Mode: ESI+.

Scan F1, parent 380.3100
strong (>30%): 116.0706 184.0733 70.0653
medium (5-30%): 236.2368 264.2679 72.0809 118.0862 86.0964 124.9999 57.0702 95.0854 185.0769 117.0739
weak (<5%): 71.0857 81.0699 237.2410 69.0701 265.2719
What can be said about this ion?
Low-mass fragments fit 116.0706 C5H10NO2+, 72.0809 C4H10N+, 70.0653 C4H8N+. Often a marker: 70.0653 (proline immonium); isomers are possible. No confident formula. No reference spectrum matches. RT 339 s.

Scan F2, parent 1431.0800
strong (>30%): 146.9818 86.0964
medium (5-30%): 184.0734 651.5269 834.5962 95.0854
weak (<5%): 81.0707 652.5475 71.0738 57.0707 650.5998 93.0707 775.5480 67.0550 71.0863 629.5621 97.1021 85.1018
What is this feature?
Low-mass fragments fit 95.0854 C7H11+, 86.0964 C5H12N+. No confident formula. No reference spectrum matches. RT 358 s.

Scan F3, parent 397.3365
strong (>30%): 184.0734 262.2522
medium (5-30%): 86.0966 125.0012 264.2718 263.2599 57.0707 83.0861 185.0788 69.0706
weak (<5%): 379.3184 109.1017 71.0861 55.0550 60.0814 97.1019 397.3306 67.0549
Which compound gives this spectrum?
Low-mass fragments fit 86.0966 C5H12N+, 83.0861 C6H11+, 57.0707 C4H9+. No confident formula. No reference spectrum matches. RT 362 s.

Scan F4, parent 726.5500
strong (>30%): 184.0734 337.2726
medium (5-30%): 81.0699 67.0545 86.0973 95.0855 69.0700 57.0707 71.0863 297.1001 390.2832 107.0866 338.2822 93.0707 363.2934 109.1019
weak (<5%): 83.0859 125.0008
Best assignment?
Low-mass fragments fit 86.0973 C5H12N+, 81.0699 C6H9+, 67.0545 C5H7+. No confident formula. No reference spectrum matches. RT 364 s.

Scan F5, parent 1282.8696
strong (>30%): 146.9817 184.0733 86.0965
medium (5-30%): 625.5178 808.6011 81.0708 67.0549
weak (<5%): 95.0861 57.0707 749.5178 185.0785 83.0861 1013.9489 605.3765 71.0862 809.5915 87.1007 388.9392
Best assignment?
Low-mass fragments fit 86.0965 C5H12N+, 81.0708 C6H9+, 67.0549 C5H7+. No confident formula. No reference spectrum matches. RT 374 s.

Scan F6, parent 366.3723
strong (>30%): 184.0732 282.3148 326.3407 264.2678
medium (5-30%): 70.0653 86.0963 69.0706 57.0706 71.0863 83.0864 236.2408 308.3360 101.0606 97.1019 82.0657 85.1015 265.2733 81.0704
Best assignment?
Low-mass fragments fit 86.0963 C5H12N+, 70.0653 C4H8N+, 69.0706 C5H9+. Often a marker: 70.0653 (proline immonium); isomers are possible. No confident formula. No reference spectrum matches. RT 377 s.

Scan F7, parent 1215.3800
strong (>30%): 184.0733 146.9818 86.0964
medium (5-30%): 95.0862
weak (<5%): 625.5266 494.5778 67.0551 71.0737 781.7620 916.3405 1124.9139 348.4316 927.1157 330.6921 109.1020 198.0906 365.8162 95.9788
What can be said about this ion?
Low-mass fragments fit 95.0862 C7H11+, 86.0964 C5H12N+. No confident formula. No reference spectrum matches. RT 391 s.

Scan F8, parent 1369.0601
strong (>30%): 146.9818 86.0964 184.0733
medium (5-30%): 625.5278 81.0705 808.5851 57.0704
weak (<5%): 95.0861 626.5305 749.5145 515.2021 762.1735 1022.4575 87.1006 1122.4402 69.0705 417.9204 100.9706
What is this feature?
Low-mass fragments fit 86.0964 C5H12N+, 81.0705 C6H9+, 57.0704 C4H9+. No confident formula. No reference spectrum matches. RT 392 s.

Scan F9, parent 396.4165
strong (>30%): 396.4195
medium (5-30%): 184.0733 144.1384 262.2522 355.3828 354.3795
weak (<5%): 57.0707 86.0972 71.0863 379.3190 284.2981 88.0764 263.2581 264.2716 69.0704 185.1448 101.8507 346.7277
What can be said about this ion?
Low-mass fragments fit 144.1384 C8H18NO+, 86.0972 C5H12N+, 57.0707 C4H9+. No confident formula. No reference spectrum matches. RT 394 s.

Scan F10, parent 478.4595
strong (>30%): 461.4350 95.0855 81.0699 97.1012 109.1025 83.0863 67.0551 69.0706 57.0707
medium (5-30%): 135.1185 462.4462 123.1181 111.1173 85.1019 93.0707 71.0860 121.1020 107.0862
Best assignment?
Precursor loses NH3 to 461.4350. Ranked ion formulas (unconfirmed): C31H60NO2+ (score 0.58, explains 74%). Under C31H60NO2+: assigned ions: 461.4350 C31H57O2+, 97.1012 C7H13+, 95.0855 C7H11+, 81.0699 C6H9+. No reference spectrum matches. RT 400 s.

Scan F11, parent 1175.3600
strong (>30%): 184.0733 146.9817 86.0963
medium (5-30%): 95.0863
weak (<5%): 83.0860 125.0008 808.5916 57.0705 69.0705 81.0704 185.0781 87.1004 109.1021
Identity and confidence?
Low-mass fragments fit 95.0863 C7H11+, 86.0963 C5H12N+. No confident formula. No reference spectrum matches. RT 402 s.

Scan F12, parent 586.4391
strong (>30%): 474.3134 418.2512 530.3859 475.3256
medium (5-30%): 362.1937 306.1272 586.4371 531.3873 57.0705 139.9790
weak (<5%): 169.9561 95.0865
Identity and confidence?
Fragment formulas: 474.3134 C28H45NO3P+, 418.2512 C24H37NO3P+, 57.0705 C4H9+. Tentative composition C36H61NO3P+. RT 404 s.

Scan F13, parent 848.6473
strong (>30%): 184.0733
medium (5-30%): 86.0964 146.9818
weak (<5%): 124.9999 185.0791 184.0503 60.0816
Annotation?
Peaks explained: 184.0733 C5H15NO4P+, 86.0964 C5H12N+. Likely formula C50H90NO7P ([M+H]+, ion C50H91NO7P+). RT 404 s.

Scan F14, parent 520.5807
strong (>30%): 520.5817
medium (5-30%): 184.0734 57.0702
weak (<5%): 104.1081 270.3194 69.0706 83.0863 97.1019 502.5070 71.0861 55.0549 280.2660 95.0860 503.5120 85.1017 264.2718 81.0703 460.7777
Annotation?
Low-mass fragments fit 83.0863 C6H11+, 69.0706 C5H9+, 57.0702 C4H9+. No confident formula. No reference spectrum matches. RT 405 s.

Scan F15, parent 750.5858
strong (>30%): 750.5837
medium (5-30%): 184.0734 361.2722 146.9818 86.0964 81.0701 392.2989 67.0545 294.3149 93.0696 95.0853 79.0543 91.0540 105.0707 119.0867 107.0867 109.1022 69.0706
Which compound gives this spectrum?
Low-mass fragments fit 86.0964 C5H12N+, 81.0701 C6H9+, 67.0545 C5H7+. No confident formula. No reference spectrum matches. RT 408 s.

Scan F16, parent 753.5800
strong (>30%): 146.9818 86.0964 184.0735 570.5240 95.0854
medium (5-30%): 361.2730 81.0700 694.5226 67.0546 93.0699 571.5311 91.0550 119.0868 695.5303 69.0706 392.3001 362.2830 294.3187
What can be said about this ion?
Low-mass fragments fit 95.0854 C7H11+, 86.0964 C5H12N+, 81.0700 C6H9+. No confident formula. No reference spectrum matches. RT 424 s.

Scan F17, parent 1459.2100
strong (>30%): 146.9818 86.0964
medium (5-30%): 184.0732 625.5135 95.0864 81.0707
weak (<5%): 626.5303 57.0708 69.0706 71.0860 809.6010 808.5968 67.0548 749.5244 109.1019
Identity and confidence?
Low-mass fragments fit 95.0864 C7H11+, 86.0964 C5H12N+, 81.0707 C6H9+. No confident formula. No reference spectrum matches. RT 433 s.

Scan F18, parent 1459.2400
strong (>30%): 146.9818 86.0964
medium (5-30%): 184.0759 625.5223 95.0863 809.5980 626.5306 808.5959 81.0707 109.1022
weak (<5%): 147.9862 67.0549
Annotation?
Low-mass fragments fit 95.0863 C7H11+, 86.0964 C5H12N+, 81.0707 C6H9+. No confident formula. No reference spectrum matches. RT 439 s.

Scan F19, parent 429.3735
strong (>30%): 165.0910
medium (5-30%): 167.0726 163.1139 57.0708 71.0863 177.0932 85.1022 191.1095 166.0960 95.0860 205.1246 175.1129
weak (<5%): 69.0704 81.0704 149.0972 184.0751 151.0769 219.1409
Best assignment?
Ranked ion formulas (unconfirmed): C29H49O2+ (score 0.56, explains 39%). Under C29H49O2+: peaks explained: 165.0910 C10H13O2+, 57.0708 C4H9+. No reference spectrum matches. RT 447 s.

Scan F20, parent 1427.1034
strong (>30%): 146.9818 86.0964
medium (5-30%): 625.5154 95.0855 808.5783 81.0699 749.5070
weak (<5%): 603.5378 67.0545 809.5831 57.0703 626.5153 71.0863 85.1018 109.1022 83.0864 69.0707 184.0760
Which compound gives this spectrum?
Low-mass fragments fit 95.0855 C7H11+, 86.0964 C5H12N+, 81.0699 C6H9+. No confident formula. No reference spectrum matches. RT 449 s.

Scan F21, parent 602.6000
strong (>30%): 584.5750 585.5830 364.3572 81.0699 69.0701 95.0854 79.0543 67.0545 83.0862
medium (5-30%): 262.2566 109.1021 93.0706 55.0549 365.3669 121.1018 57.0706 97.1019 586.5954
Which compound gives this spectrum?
Low-mass fragments fit 95.0854 C7H11+, 81.0699 C6H9+, 69.0701 C5H9+. No confident formula. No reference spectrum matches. RT 451 s.

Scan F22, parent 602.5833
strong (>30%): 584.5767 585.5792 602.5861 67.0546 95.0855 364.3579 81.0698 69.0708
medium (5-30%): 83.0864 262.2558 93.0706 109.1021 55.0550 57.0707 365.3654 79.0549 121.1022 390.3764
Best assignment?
Low-mass fragments fit 95.0855 C7H11+, 81.0698 C6H9+, 67.0546 C5H7+. No confident formula. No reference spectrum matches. RT 452 s.

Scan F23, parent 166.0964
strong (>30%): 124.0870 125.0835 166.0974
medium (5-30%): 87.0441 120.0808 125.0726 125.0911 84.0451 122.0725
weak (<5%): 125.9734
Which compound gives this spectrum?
Precursor loses C2H2O to 124.0870. Assigned ions: 124.0870 C6H10N3+, 84.0451 C4H6NO+. Likely formula C8H11N3O ([M+H]+, ion C8H12N3O+). RT 454 s.
Candidates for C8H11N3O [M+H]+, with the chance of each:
- N-(2,5-dimethylpyrimidin-4-yl)acetamide, CC(=O)Nc1nc(C)ncc1C (in silico) (0.09)
- CC(=O)Nc1cnc(C)nc1C (in silico) (0.04)
- CC(=O)Nc1nc(C)cnc1C (in silico) (0.04)
- other (0.83)

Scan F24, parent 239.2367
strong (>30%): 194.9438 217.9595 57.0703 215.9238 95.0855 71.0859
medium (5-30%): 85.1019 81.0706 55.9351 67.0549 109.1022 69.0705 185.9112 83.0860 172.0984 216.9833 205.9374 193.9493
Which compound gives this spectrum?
Peaks explained: 95.0855 C7H11+, 85.1019 C6H13+, 81.0706 C6H9+, 71.0859 C5H11+, 67.0549 C5H7+, 57.0703 C4H9+. Composition C16H31O+; not identified further. Some main peaks are unassigned, so the spectrum may be mixed. RT 503 s.

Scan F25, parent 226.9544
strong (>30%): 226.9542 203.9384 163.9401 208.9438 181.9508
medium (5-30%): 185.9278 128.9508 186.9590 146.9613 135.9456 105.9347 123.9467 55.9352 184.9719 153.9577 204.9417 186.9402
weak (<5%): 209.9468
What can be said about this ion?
Reads as inorganic or metal-containing ion. RT 540 s.

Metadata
Species: Homo sapiens
Instrument: Q Exactive
Preparation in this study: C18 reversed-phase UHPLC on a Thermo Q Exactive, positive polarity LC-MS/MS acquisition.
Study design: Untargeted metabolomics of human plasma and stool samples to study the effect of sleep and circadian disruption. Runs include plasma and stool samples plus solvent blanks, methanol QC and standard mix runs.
Method: C18 RP-UHPLC, positive mode, Q Exactive
Material: blood plasma
Title: ONR HumanStudy
Keywords: Sleep
